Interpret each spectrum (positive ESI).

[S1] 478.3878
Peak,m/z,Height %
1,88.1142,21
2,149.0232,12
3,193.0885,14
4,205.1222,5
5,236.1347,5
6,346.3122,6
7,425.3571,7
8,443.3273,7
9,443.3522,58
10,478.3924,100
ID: Best ion formula, uncertain: C29H52NO4+. RT = 186 s.
Peak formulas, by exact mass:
m/z 478.3924 C29H52NO4+ precursor
m/z 443.3522 C29H47O3+ (H2O + NH3 lost)
m/z 346.3122 C23H40NO+
m/z 205.1222 C13H17O2+
m/z 149.0232 C8H5O3+

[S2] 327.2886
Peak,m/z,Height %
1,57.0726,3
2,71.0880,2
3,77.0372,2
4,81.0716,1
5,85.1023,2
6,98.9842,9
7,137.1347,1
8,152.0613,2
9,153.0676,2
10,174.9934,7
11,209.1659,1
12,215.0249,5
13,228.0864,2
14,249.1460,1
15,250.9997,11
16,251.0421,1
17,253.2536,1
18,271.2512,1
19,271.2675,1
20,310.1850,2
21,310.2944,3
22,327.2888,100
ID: Best ion formula, uncertain: C20H39O3+. This ion alone may not settle the call. RT = 186 s

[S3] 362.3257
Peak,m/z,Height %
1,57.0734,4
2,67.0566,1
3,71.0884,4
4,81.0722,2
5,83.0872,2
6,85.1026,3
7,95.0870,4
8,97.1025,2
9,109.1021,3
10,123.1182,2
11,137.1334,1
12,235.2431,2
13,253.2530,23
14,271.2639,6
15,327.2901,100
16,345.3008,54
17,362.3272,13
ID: Likely the lipid MG 17:0 (C20H40O4, [M+NH4]+). RT = 187 s.
Peak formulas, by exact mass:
m/z 362.3272 C20H44NO4+ precursor
m/z 345.3008 C20H41O4+ (NH3 lost)
m/z 327.2901 C20H39O3+ (H2O + NH3 lost)
m/z 271.2639 C17H35O2+ (C3H9NO2 lost)
m/z 253.2530 C17H33O+

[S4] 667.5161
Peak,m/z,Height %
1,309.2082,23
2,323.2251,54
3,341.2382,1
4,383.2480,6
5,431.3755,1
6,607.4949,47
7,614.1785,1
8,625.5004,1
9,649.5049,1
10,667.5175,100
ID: Mass differences fit C2H4O2 to 607.4949. Ranked ion formulas (unconfirmed): C38H72N2O5P+ (93% of fragment height). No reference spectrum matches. RT = 188 s

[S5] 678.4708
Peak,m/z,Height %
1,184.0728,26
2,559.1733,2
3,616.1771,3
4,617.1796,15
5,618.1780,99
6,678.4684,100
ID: Best ion formula, uncertain: C35H69NO9P+. RT = 190 s

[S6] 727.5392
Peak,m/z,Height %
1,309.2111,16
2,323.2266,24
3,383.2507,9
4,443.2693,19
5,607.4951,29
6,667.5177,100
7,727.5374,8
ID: Mass differences fit C2H4O2 to 667.5177. Ranked ion formulas (unconfirmed): C38H81O8P2+ (100% of fragment height); C40H76N2O7P+ (100% of fragment height). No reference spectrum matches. RT = 191 s

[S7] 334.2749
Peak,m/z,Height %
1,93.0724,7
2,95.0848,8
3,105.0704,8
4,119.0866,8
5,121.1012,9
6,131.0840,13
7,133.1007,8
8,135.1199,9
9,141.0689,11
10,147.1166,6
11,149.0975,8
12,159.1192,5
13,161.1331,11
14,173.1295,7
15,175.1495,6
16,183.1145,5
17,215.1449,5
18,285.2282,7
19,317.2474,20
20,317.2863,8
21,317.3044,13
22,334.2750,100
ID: Best ion formula, uncertain: C21H36NO2+. The call may need more than this one scan. RT = 200 s

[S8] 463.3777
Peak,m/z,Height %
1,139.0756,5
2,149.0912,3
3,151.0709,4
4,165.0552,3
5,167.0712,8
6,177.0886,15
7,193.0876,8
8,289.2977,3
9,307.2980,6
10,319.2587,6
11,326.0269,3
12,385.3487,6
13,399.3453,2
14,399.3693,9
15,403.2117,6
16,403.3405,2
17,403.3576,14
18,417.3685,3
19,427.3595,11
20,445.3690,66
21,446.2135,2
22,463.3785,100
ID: Ion C29H51O4+, likely [M+H]+ of C29H50O4; structure open. RT = 201 s.
Chance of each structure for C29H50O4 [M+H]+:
CC1=C(C)C(=O)C2(CCC(C)(O)CCCC(C)CCCC(C)CCCC(C)C)OC2(C)C1=O, p=12%
Alpha-Tocospiro A, CC(=O)C1(O)C(C)=C(C)C(=O)C12CCC(C)(CCCC(C)CCCC(C)CCCC(C)C)O2, p=11%
CC1=C(CCC(C)(O)CCCC(C)CCCC(C)CCCC(C)C)C(=O)C2(C)OC2(C)C1=O, p=11%
CC(=O)C12OC(C)(CCCC(C)CCCC(C)CCCC(C)C)CCC1(O)C(=O)C(C)=C2C, p=5%
CC1=C2CCC(C)(CCCC(C)CCCC(C)CCCC(C)C)OC23OC3(C)C(C)(O)C1=O, p=3%
none of these, p=58%
Peak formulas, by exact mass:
m/z 463.3785 C29H51O4+ precursor
m/z 445.3690 C29H49O3+ (H2O lost)
m/z 427.3595 C29H47O2+ (2 H2O lost)
m/z 403.3576 C27H47O2+ (C2H4O2 lost)
m/z 385.3487 C27H45O+ (C2H6O3 lost)
m/z 307.2980 C21H39O+
m/z 167.0712 C9H11O3+
m/z 165.0552 C9H9O3+
m/z 139.0756 C8H11O2+

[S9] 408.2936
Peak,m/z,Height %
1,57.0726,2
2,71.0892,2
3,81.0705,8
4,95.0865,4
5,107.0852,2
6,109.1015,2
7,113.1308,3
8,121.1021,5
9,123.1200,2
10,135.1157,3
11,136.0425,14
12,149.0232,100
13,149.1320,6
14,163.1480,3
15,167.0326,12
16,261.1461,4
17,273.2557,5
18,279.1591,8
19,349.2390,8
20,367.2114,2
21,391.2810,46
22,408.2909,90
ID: Small ions: 149.1320 C11H17+, 81.0705 C6H9+. No confident formula. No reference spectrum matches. RT = 203 s

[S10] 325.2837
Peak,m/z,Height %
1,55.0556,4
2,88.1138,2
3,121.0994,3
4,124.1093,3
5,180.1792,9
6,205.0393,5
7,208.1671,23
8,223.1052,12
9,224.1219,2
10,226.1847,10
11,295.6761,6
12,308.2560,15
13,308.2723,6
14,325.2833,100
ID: Best ion formula, uncertain: C19H37N2O2+. A better scan would help confirm this. RT = 205 s

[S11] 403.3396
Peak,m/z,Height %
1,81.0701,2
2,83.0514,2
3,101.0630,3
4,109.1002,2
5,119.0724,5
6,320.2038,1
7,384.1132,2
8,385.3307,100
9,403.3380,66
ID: Mass differences fit H2O to 385.3307. Ranked ion formulas (unconfirmed): C23H47O5+ (62% of fragment height). The first would be C23H46O5 as [M+H]+. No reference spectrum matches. RT = 206 s

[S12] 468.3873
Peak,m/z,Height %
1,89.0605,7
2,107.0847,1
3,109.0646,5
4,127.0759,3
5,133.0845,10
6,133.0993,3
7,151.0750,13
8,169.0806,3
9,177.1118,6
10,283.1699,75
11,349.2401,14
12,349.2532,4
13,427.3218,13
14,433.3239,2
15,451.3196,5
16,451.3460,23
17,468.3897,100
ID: Ion formula C24H54NO7+; adduct and structure open. A better scan would help confirm this. RT = 206 s

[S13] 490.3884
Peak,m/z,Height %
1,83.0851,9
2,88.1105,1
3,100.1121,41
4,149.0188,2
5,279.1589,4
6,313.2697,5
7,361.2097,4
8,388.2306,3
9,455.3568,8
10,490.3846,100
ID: Small ions: 100.1121 C6H14N+, 83.0851 C6H11+. Ranked ion formulas (unconfirmed): C30H52NO4+ (52% of fragment height). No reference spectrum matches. RT = 206 s

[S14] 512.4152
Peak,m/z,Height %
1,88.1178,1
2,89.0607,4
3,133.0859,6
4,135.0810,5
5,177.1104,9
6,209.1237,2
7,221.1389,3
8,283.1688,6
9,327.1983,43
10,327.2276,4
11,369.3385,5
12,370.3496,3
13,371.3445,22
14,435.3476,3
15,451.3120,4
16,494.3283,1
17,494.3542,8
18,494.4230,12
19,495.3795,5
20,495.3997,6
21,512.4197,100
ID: Ion C26H58NO8+, likely [M+NH4]+ of C26H54O8; structure open. RT = 206 s

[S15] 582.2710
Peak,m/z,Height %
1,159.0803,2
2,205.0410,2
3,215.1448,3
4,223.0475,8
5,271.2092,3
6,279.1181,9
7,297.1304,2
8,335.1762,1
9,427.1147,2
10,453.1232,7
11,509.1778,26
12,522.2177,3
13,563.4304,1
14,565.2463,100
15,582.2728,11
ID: Best ion formula, uncertain: C29H46NO7P2+. RT = 207 s.
Peak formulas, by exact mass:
m/z 582.2728 C29H46NO7P2+ precursor
m/z 565.2463 C29H43O7P2+ (NH3 lost)
m/z 453.1232 C21H27O7P2+
m/z 279.1181 C22H15+

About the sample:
Organism: Mus musculus
Run details: treatment: 5% ethanol diet, 10 days; material: liver tissue (pooled); genotype: control (shLacz adenovirus); method: positive mode
Study: Metabolomics Workbench ST000674 - GNPS - Bmal1-ethanol based diet and liver injury
Accession: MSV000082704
